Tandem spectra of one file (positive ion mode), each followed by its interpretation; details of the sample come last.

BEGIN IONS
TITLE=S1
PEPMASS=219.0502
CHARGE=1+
75.044 34 C3H7O2+
87.044 14 C4H7O2+
88.112 19
89.023 7 C3H5O3+
103.039 61 C4H7O3+
116.012 26
125.019 7
131.034 12 C5H7O4+ (loss of C3H4O3)
139.039 10 C7H7O3+ (loss of CH4O4)
159.029 100 C6H7O5+ (loss of C2H4O2)
160.032 9
187.024 12 C7H7O6+ (loss of CH4O)
202.144 12
219.050 9 precursor
END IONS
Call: Ion C8H11O7+, likely [M+H]+ of C8H10O7; structure open. tR 0.7 min.

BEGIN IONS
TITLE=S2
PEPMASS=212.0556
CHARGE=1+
95.037 2
95.049 3
110.060 57 C6H8NO+
111.044 36 C6H7O2+
112.047 3
122.060 2
123.044 3
138.055 76 C7H8NO2+ (loss of C2H2O3)
139.039 100 C7H7O3+ (loss of C2H3NO2)
140.042 10
151.027 2
156.066 2
166.050 30 C8H8NO3+ (loss of CH2O2)
167.053 4
END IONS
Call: [M+H]+ of C9H9NO5, probably DIMBOA, COc1ccc2c(c1)OC(O)C(=O)N2O. tR 0.7 min.
Possible structures for C9H9NO5 [M+H]+ (probability): DIMBOA, COc1ccc2c(c1)OC(O)C(=O)N2O: 0.74 | 2,5-dihydroxy-7-methoxy-4H-1,4-benzoxazin-3-one, COc1cc(O)c2c(c1)OC(O)C(=O)N2: 0.03 | none of these: 0.23

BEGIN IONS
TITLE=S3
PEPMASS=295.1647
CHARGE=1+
84.960 6
86.097 97 C5H12N+
87.100 5
107.049 3
158.997 6
162.092 5 C10H12NO+
186.992 7
190.087 5 C11H12NO2+
205.002 4
208.097 3
210.007 3
230.982 3
249.160 4
295.165 100 precursor
END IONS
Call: Best ion formula, uncertain: C15H23N2O4+. This scan alone may not settle the call. tR 0.7 min.

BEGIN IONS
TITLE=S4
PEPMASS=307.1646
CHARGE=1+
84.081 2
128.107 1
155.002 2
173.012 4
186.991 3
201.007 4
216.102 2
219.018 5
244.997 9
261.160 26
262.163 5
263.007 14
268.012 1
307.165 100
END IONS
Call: Likely calcium adduct ion: CaC10H27N4O4+. tR 0.7 min.

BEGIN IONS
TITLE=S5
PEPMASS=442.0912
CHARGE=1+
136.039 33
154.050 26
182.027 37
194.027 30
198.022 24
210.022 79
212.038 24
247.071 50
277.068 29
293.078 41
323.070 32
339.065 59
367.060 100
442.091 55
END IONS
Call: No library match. Candidate ion formulas, none certain: C17H20N3O9S+ (score 0.29, explains 96%). Losses from the precursor: C2H5NO2 to 367.060. tR 0.7 min.

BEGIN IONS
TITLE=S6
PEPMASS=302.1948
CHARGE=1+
81.070 7 C6H9+
84.081 4 C5H10N+
100.076 12 C5H10NO+
102.091 100 C5H12NO+
103.095 6
123.117 29 C9H15+
139.003 5
157.015 4
207.969 8
238.021 4
244.058 4
244.997 5
263.008 6
302.196 65 precursor
END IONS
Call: Tentatively CC1(C)CC(OC(=O)CCC(=O)O)CC(C)(C)N1CCO (C15H27NO5, [M+H]+). tR 0.7 min.
Possible structures for C15H27NO5 [M+H]+ (probability): CC1(C)CC(OC(=O)CCC(=O)O)CC(C)(C)N1CCO: 0.62 | CC1(C)CC(O)CC(C)(C)N1CCOC(=O)CCC(=O)O: 0.05 | CCON1C(C)(C)CC(OC(=O)CCC(=O)O)CC1(C)C: 0.04 | CC(O)N1C(C)(C)CC(OC(=O)CCC(=O)O)CC1(C)C: 0.03 | none of these: 0.26

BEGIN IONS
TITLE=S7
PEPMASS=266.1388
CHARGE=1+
84.960 14
105.070 61 C8H9+
121.066 17
134.096 35 C9H12N+
147.044 35 C9H7O2+
173.012 16
179.082 11
204.102 63 C12H14NO2+ (loss of C2H6O2)
205.108 11
219.018 16
244.996 17
248.128 12 C14H18NO3+ (loss of H2O)
263.007 26
266.138 100 precursor
END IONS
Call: The ion is C14H20NO4+. This scan alone may not settle the call. tR 0.7 min.

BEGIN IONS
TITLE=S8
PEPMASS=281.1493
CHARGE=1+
107.049 2 C7H7O+
133.065 1 C9H9O+
134.060 8 C8H8NO+
148.076 1 C9H10NO+
163.039 1 C9H7O3+
164.071 2 C9H10NO2+
176.071 4 C10H10NO2+
193.097 3 C10H13N2O2+ (loss of C4H8O2)
194.081 1 C10H12NO3+ (loss of C4H9NO)
204.066 1
220.099 1
235.144 22 C13H19N2O2+ (loss of CH2O2)
236.147 4
281.149 100 precursor
END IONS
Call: Best ion formula, uncertain: C14H21N2O4+. Likely class: Carboxylic acids and derivatives. tR 0.8 min.
Possible structures for C14H20N2O4 [M+H]+ (probability): CCC(C)C(N=Cc1c(CO)cnc(C)c1O)C(=O)O: 0.17 | Val-Tyr, CC(C)C(N)C(=O)NC(Cc1ccc(O)cc1)C(=O)O: 0.03 | none of these: 0.80

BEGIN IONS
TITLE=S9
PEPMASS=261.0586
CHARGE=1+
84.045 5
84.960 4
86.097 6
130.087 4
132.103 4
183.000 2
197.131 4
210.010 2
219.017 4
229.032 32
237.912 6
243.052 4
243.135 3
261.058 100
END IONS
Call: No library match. No confident formula. Losses from the precursor: CH4O to 229.032. Small ions: 84.045 C4H6NO+. tR 0.8 min.

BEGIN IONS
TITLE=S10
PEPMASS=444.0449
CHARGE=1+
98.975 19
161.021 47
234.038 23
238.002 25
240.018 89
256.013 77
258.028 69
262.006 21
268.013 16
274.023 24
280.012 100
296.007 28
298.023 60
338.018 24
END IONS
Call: Reads as metal adduct ion. tR 0.8 min.

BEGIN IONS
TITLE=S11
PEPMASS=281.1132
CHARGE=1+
134.060 12 C8H8NO+
147.044 13 C9H7O2+
161.060 11 C10H9O2+
164.071 64 C9H10NO2+
176.071 32 C10H10NO2+
193.097 100 C10H13N2O2+ (loss of C3H4O3)
194.084 35
194.103 13
204.066 30 C11H10NO3+ (loss of C2H7NO2)
206.118 11 C12H16NO2+ (loss of CHNO3)
220.100 27
221.092 15 C11H13N2O3+ (loss of C2H4O2)
235.144 25
249.086 15 C12H13N2O4+ (loss of CH4O)
END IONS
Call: Best ion formula, uncertain: C13H17N2O5+. tR 0.8 min.

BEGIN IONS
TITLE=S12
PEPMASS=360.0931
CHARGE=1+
81.034 3
85.028 4
96.044 7 C5H6NO+
108.044 3
109.028 3
124.039 4
136.039 4 C7H6NO2+
152.034 52 C7H6NO3+
153.038 5
164.034 31 C8H6NO3+
180.029 100 C8H6NO4+
181.033 10
182.045 10 C8H8NO4+
198.040 13 C8H8NO5+
END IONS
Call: [M+H]+ of C14H17NO10; a weak lead is TRIBOA-glucoside, O=C1C(OC2OC(CO)C(O)C(O)C2O)Oc2cc(O)ccc2N1O or something close to it. tR 0.8 min.
Possible structures for C14H17NO10 [M+H]+ (probability): TRIBOA-glucoside, O=C1C(OC2OC(CO)C(O)C(O)C2O)Oc2cc(O)ccc2N1O: 0.54 | none of these: 0.46

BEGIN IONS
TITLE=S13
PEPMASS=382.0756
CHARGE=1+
138.055 7 C7H8NO2+
139.039 7 C7H7O3+
147.029 5 C5H7O5+
169.047 6 C6H10NaO4+
185.042 100 C6H10NaO5+
186.046 8
203.053 28 C6H12NaO6+
231.047 43 C7H12NaO7+
263.091 11
291.086 6 C13H16NaO6+ (loss of CHNO4)
300.028 5
336.029 4
365.072 5
382.076 34 precursor
END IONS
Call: Ion C14H17NNaO10+, likely [M+Na]+ of C14H17NO10; structure open. Another ion of the same compound would help confirm this. tR 0.8 min.

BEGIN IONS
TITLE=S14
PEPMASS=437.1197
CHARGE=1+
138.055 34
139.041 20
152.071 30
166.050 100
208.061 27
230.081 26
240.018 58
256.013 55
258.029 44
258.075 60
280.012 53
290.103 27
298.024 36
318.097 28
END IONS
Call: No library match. No confident formula. tR 0.9 min.

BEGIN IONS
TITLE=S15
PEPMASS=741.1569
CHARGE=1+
185.042 57 C6H10NaO5+
203.056 15 C8H11O6+
231.048 33 C7H12NaO7+
256.015 3
264.038 8
268.015 7
280.012 16
282.051 11 C14H11NaO5+•
298.025 4
382.075 100
383.080 13
419.041 10
437.042 22
561.079 4
END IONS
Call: Best ion formula, uncertain: C28H34N2NaO20+. Another ion of the same compound would help confirm this. tR 0.9 min.

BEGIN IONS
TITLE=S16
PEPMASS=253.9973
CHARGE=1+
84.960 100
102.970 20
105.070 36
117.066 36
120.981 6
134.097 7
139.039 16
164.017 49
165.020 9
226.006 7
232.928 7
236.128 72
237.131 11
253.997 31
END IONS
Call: Reads as metal adduct ion. This scan alone may not settle the call. tR 0.9 min.

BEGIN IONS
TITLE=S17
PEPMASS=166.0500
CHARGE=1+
84.960 19
95.049 7 C6H7O+ (loss of C2HNO2)
102.970 4
110.060 6 C6H8NO+ (loss of C2O2)
116.012 2
120.081 2
120.981 2
122.060 5 C7H8NO+ (loss of CO2)
123.044 6 C7H7O2+ (loss of HNCO)
138.055 3 C7H8NO2+ (loss of CO)
141.055 1
143.997 1
151.026 3 C7H5NO3+•
166.050 100 precursor
END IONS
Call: The ion is C8H8NO3+. May be an in-source fragment. tR 0.9 min.

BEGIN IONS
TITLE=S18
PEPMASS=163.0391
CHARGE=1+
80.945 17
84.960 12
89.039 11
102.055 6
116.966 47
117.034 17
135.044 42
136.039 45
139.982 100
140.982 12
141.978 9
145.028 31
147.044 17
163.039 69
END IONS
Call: Best ion formula, uncertain: C9H7O3+. Some main peaks are unassigned, so the spectrum may be mixed. tR 0.9 min.

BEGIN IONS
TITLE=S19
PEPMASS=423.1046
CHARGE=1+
110.061 12
138.055 39 C7H8NO2+
139.039 35 C7H7O3+
140.069 19
147.044 20 C9H7O2+
163.041 10
166.050 100 C8H8NO3+
167.055 11
175.075 20 C11H11O2+
203.070 24 C12H11O3+
216.069 9
258.077 18 C14H12NO4+
276.091 11 C17H12N2O2+•
282.050 9
END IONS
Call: Tentatively DIMBOA, COc1ccc2c(c1)OC(O)C(=O)N2O (C9H9NO5, [2M+H]+). Another ion of the same compound would help confirm this. tR 0.9 min.

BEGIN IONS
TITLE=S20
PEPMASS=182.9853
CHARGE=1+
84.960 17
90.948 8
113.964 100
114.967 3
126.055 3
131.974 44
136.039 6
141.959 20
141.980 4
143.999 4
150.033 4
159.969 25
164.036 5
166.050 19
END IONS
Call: Reads as inorganic or metal-containing ion. tR 0.9 min.

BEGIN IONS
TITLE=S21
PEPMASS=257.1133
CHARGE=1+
81.070 7 C6H9+
84.082 13 C5H10N+
84.961 17
89.061 14 C4H9O2+
123.117 30 C9H15+
138.055 48 C7H8NO2+
140.070 22 C7H10NO2+
163.041 100
166.050 84 C8H8NO3+ (loss of C3H9NO2)
185.015 17
194.048 7
199.023 7
234.961 6
249.032 14
END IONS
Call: Best ion formula, uncertain: C11H17N2O5+. This scan alone may not settle the call. tR 0.9 min.

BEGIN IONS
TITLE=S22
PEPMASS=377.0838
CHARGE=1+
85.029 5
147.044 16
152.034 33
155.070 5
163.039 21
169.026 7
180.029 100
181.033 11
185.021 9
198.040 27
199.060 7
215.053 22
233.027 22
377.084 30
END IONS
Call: Best ion formula, uncertain: C16H18NaO9+. Some main peaks are unassigned, so the spectrum may be mixed. tR 1.0 min.

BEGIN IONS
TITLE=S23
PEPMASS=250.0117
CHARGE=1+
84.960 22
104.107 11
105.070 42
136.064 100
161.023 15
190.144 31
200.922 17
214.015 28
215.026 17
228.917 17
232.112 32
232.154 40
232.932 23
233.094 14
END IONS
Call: The ion is C9H9KNO5+. Another ion of the same compound would help confirm this. Some main peaks are unassigned, so the spectrum may be mixed. tR 1.0 min.

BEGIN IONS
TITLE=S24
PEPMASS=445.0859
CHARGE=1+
147.046 5
147.078 1
161.021 100 C7H6NaO3+
162.025 8
163.039 11 C9H7O3+
219.020 1
234.016 2
234.037 51 C9H9NNaO5+
235.041 6
240.022 1
244.132 5 C15H18NO2+
256.017 4
280.016 1
284.990 1
END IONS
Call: Best ion formula, uncertain: C18H18N2NaO10+. tR 1.0 min.

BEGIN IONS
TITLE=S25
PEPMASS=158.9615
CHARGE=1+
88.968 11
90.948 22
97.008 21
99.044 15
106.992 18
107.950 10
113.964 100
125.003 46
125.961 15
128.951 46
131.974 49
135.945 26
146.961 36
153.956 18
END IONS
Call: Reads as inorganic or metal-containing ion. tR 1.0 min.

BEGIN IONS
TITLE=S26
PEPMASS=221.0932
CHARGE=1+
119.049 22 C8H7O+
120.081 9 C8H10N+
147.044 86 C9H7O2+ (loss of C2H6N2O)
161.060 19 C10H9O2+ (loss of CH4N2O)
163.039 16 C9H7O3+ (loss of C2H6N2)
172.133 21
176.073 12
178.123 20
190.144 9
204.066 78 C11H10NO3+ (loss of NH3)
204.102 100
205.069 12
205.105 19
221.092 53 precursor
END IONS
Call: Best ion formula, uncertain: C11H13N2O3+. tR 1.0 min.
Possible structures for C11H12N2O3 [M+H]+ (probability): 5-hydroxy-l-tryptophan, NC(Cc1c[nH]c2ccc(O)cc12)C(=O)O: 0.21 | none of these: 0.79

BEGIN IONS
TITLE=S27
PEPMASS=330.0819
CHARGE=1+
85.029 10 C4H5O2+
86.097 9 C5H12N+
116.072 6
125.061 5
168.029 100 C7H6NO4+
169.035 11
169.051 14 C11H7NO+•
206.984 5
210.043 6
249.030 4
267.006 9
267.042 5
285.013 9
308.903 5
END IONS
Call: Best ion formula, uncertain: C13H16NO9+. tR 1.0 min.

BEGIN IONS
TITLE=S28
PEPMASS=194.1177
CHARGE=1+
107.049 4 C7H7O+ (loss of C4H9NO)
110.060 5 C6H8NO+ (loss of C5H8O)
113.964 3
123.044 3 C7H7O2+ (loss of C4H9N)
135.044 56 C8H7O2+ (loss of C3H9N)
136.048 5
140.071 4 C7H10NO2+ (loss of C4H6)
150.055 16 C8H8NO2+ (loss of C3H8)
166.050 25
167.053 3
170.973 3
172.953 4
178.050 24
194.118 100 precursor
END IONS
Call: Ion C11H16NO2+, likely [M+H]+ of C11H15NO2; structure open. tR 1.0 min.

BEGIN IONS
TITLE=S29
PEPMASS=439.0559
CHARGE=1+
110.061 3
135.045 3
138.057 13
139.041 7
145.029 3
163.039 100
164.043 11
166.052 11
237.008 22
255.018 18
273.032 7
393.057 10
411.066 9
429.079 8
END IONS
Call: Likely calcium adduct ion: CaC17H19O11+. tR 1.0 min.

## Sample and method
Sample origin: Zea mays
Acquired on: Q-Exactive
Preparation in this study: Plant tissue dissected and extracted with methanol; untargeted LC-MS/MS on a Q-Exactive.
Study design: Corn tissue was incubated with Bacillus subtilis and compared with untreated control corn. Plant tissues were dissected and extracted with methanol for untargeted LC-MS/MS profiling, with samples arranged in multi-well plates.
Material: corn plant tissue
Extract: methanol
Treatment: untreated control
Project: Corn-Bacillus Interaction V
Keywords: Metabolomics, LC-MS/MS, Corn, Plant Microbe interaction
